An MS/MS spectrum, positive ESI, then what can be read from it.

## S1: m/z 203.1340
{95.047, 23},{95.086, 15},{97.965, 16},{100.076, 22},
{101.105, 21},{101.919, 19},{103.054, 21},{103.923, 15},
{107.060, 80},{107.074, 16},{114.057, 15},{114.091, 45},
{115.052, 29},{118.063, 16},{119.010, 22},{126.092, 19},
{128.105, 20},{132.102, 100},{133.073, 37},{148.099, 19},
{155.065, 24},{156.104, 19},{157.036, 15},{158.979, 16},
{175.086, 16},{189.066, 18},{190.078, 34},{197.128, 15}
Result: No formula scored well. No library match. RT 121 s.

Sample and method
Organism or sample type: Photorhabdus or Xenorhabdus
Mass spectrometer: impact
Preparation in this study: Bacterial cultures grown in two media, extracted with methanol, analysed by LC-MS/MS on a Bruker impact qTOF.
Sample metadata: material: bacterial culture extract; method: Bruker impact qTOF LC-MS/MS; extract: methanol
Title: PhotoXeno Thai screen
Tags: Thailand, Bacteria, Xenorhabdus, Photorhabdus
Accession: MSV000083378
